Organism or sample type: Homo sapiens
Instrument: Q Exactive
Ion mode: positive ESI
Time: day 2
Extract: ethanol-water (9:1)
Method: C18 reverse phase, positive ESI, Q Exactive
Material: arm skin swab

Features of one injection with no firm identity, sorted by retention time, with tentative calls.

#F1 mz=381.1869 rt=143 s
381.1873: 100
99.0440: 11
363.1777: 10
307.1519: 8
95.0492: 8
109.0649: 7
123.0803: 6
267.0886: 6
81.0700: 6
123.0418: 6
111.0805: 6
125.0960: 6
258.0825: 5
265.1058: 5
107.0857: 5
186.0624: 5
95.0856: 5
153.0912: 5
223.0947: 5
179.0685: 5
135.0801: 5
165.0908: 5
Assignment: Mass differences fit H2O to 363.1777. Ion C18H30NaO7+, likely [M+Na]+ of C18H30O7; structure open. This scan alone may not settle the call. Estimated probability 0.77.

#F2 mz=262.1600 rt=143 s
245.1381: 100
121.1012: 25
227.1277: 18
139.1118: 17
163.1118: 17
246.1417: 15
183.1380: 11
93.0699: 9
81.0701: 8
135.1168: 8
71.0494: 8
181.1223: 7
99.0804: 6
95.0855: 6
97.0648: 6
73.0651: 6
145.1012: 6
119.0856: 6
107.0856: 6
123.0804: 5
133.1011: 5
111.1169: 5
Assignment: By mass alone: 95.0855 C7H11+, 81.0701 C6H9+.

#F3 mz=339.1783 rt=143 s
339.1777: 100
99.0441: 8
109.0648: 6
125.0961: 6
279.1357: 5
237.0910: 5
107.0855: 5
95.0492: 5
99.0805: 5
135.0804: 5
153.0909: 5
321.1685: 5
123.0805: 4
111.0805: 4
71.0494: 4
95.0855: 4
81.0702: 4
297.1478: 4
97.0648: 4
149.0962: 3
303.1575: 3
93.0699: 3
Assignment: Mass differences fit H2O to 321.1685, 2 H2O to 303.1575. Ion formula probably C18H27O6+. This scan alone may not settle the call. Estimated probability 0.89.

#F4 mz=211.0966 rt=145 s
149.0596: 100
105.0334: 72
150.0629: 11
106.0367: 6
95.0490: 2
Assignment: [M+H]+ of C11H14O4; a weak lead is 2-(2-Hydroxyethoxy)ethyl benzoate, O=C(OCCOCCO)c1ccccc1 or something close to it. Estimated probability 0.52.
Chance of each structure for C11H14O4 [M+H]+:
2-(2-Hydroxyethoxy)ethyl benzoate, O=C(OCCOCCO)c1ccccc1 (44%)
something else (56%)

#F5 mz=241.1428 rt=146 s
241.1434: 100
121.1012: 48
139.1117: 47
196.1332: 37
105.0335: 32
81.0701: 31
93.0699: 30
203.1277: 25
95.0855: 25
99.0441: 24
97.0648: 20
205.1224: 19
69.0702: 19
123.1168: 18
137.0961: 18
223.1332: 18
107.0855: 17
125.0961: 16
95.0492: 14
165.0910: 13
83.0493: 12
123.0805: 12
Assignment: Mass differences fit H2O to 223.1332, 2 H2O to 205.1224, C6H10O4 to 95.0855. Ion formula C13H21O4+; adduct and structure open. This scan alone may not settle the call. Estimated probability 0.97.
Chance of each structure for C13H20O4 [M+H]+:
tridecane-2,5,8,11-tetrone, CCC(=O)CCC(=O)CCC(=O)CCC(C)=O (9%)
tridecane-2,5,8,12-tetrone, CC(=O)CCCC(=O)CCC(=O)CCC(C)=O (5%)
tridecane-2,5,9,12-tetrone, CC(=O)CCC(=O)CCCC(=O)CCC(C)=O (5%)
something else (81%)

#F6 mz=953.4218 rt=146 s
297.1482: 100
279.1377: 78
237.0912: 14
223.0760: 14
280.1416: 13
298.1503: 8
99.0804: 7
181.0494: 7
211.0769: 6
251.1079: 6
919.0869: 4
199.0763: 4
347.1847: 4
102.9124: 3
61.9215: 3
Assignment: Peaks explained: 297.1482 C19H21O3+, 279.1377 C19H19O2+. Ion formula probably C50H65O18+. Estimated probability 0.88.
Chance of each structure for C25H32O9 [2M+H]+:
OCC1OC(OC2CCc3ccc(O)c(c3)-c3cc(ccc3O)CCC(O)C2)C(O)C(O)C1O (24%)
something else (76%)

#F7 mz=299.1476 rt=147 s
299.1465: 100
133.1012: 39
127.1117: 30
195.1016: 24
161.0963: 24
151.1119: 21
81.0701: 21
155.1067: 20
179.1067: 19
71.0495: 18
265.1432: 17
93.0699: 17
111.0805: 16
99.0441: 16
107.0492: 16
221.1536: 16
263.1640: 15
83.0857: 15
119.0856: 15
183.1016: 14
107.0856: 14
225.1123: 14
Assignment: Mass differences fit C6H12O6 to 119.0856. By mass alone: 133.1012 C10H13+, 119.0856 C9H11+, 93.0699 C7H9+, 83.0857 C6H11+, 81.0701 C6H9+. Tentative formulas, best first: C15H23O6+, score 0.42.

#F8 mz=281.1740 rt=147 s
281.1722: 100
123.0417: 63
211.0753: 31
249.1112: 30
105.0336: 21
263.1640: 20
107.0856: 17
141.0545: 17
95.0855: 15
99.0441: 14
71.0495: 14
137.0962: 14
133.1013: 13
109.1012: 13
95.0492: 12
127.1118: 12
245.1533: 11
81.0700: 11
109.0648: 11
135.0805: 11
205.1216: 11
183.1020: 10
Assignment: Mass differences fit H2O to 263.1640, 2 H2O to 245.1533. By mass alone: 133.1013 C10H13+, 109.1012 C8H13+, 107.0856 C8H11+, 95.0855 C7H11+, 81.0700 C6H9+.

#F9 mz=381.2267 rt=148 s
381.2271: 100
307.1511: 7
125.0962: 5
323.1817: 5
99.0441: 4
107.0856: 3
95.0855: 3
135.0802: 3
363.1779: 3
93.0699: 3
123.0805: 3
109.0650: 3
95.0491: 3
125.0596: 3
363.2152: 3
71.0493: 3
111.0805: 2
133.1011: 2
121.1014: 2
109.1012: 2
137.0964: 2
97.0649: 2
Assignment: Mass differences fit H2O to 363.2152. Main product ions: 107.0856 C8H11+, 99.0441 C5H7O2+. Ion formula probably C21H33O6+. Estimated probability 0.74.

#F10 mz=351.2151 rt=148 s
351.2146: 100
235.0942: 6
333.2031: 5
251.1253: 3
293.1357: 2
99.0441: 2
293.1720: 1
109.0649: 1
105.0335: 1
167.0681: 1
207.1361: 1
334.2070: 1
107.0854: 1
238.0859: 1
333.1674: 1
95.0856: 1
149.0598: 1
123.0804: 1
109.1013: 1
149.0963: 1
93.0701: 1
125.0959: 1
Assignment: Mass differences fit H2O to 333.2031. Fragments: 333.2031 C18H30NaO4+, 235.0942 C11H16NaO4+. Ion formula probably C18H32NaO5+. Estimated probability 0.61.

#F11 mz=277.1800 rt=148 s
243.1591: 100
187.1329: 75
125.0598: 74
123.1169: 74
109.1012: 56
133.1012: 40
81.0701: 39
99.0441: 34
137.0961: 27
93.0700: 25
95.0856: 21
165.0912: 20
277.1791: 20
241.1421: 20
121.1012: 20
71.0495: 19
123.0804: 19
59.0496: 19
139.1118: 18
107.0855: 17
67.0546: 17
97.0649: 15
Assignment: Peaks explained: 187.1329 C10H19O3+, 133.1012 C10H13+, 125.0598 C7H9O2+, 123.1169 C9H15+, 109.1012 C8H13+, 81.0701 C6H9+. Ion formula C17H25O3+; adduct and structure open. Estimated probability 1.00.

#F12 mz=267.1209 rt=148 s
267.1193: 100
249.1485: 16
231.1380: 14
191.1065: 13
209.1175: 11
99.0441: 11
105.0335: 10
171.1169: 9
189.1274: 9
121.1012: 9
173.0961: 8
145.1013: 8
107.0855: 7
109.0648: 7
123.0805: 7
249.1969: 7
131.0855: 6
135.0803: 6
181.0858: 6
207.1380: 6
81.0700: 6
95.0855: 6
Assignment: Fragment formulas: 209.1175 C12H17O3+, 191.1065 C12H15O2+, 173.0961 C12H13O+, 145.1013 C11H13+, 105.0335 C7H5O+, 99.0441 C5H7O2+. Ion C12H20NaO5+, likely [M+Na]+ of C12H20O5; structure open. Estimated probability 0.85.

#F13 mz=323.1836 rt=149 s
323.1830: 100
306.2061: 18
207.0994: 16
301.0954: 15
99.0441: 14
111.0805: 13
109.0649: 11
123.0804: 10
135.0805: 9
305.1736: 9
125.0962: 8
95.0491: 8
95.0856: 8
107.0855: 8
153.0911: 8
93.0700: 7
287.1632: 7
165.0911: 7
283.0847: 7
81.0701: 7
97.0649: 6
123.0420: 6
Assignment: Mass differences fit H2O to 305.1736, 2 H2O to 287.1632. Ion formula C18H27O5+; adduct and structure open. This scan alone may not settle the call. Estimated probability 0.98.

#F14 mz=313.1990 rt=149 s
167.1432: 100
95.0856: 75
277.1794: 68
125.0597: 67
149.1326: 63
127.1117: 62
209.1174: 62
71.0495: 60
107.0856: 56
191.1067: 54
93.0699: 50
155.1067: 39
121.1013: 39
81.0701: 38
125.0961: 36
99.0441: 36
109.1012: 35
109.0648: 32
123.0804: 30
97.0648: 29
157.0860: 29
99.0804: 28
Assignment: Mass differences fit 2 H2O to 277.1794. Peaks explained: 167.1432 C11H19O+, 95.0856 C7H11+. Ion C17H29O5+, likely [M+H]+ of C17H28O5; structure open. Estimated probability 0.80.

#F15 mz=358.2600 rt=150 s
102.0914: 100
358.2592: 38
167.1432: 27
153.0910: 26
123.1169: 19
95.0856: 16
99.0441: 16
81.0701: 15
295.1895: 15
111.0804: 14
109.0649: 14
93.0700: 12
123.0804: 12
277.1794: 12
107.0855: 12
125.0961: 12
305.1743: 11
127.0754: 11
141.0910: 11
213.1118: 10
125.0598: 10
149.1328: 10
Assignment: Ion formula probably C19H36NO5+. This scan alone may not settle the call. Estimated probability 0.52.

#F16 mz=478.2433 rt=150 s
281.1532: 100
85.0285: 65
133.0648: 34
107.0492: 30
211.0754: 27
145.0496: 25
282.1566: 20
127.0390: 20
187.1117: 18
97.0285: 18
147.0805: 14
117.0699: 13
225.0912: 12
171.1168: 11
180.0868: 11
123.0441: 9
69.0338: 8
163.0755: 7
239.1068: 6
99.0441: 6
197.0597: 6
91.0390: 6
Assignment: Main product ions: 281.1532 C19H21O2+, 133.0648 C9H9O+, 85.0285 C4H5O2+. [M+NH4]+ of C25H32O8; a weak lead is Aceroside I, OCC1OC(Oc2ccc3cc2Oc2ccc(cc2)CCC(O)CCCC3)C(O)C(O)C1O or something close to it. Estimated probability 0.52.
Chance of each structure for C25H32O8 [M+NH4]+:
Aceroside I, OCC1OC(Oc2ccc3cc2Oc2ccc(cc2)CCC(O)CCCC3)C(O)C(O)C1O (20%)
Aceroside B1, OCC1OC(Oc2ccc3cc2Oc2ccc(cc2)CCCCC(O)CC3)C(O)C(O)C1O (10%)
OCC1OC(Oc2cc3ccc2Oc2ccc(cc2)CCC(O)CCCC3)C(O)C(O)C1O (3%)
something else (67%)

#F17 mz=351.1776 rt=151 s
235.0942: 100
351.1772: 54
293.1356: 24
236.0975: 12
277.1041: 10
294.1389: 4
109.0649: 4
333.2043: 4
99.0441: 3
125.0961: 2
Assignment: Assigned ions: 293.1356 C14H22NaO5+, 277.1041 C13H18NaO5+, 235.0942 C11H16NaO4+, 109.0649 C7H9O+. Ion C17H28NaO6+, likely [M+Na]+ of C17H28O6; structure open. Estimated probability 0.89.

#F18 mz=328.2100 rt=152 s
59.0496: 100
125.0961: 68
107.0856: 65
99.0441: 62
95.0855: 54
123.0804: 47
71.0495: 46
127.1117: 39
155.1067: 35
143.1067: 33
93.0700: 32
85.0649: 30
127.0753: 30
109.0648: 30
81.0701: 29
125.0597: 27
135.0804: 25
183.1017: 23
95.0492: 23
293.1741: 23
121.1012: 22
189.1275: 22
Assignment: Mass differences fit H2O + NH3 to 293.1741. Ion formula probably C17H30NO5+. Another ion of the same compound would help confirm this. Estimated probability 0.52.

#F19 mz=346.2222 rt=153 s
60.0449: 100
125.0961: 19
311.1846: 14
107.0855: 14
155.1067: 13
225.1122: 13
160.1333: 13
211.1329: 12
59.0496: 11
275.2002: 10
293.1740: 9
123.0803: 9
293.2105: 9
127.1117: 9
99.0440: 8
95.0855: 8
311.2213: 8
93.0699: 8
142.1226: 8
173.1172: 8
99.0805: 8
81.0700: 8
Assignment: Mass differences fit H2O + NH3 to 311.1846. Ion formula C17H32NO6+; adduct and structure open. This scan alone may not settle the call. Estimated probability 0.91.

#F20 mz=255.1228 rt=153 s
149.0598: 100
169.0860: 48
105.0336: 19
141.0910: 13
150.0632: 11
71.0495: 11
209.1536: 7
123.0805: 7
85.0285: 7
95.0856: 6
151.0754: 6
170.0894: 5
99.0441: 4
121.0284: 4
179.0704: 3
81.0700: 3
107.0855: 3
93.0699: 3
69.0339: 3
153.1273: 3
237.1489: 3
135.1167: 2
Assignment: Fragments: 169.0860 C9H13O3+, 149.0598 C9H9O2+, 141.0910 C8H13O2+, 105.0336 C7H5O+, 85.0285 C4H5O2+, 71.0495 C4H7O+. [M+H]+ of C13H18O5; best candidate, uncertain: 2-[2-(2-hydroxyethoxy)ethoxy]ethyl benzoate, O=C(OCCOCCOCCO)c1ccccc1. Estimated probability 0.61.
Chance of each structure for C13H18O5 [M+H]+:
2-[2-(2-hydroxyethoxy)ethoxy]ethyl benzoate, O=C(OCCOCCOCCO)c1ccccc1 (61%)
something else (39%)

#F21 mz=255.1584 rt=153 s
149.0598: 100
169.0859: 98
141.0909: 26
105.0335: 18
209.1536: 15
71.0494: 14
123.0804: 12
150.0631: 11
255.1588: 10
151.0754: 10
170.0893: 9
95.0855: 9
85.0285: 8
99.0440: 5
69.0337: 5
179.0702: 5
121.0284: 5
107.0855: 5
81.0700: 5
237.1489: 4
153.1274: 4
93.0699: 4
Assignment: Mass differences fit CH2O2 to 209.1536. Assigned ions: 209.1536 C13H21O2+, 169.0859 C9H13O3+, 151.0754 C9H11O2+, 141.0909 C8H13O2+, 105.0335 C7H5O+, 71.0494 C4H7O+. Ion C14H23O4+, likely [M+H]+ of C14H22O4; structure open. Estimated probability 0.97.

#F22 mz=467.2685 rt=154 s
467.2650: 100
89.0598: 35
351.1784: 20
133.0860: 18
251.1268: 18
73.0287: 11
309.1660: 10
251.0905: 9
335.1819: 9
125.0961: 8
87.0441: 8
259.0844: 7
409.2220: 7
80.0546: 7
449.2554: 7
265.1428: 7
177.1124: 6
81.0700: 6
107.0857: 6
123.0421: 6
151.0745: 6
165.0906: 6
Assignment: By mass alone: 107.0857 C8H11+, 89.0598 C4H9O2+, 87.0441 C4H7O2+, 81.0700 C6H9+, 73.0287 C3H5O2+. Possible markers: 89.0598 (polyethylene glycol unit).
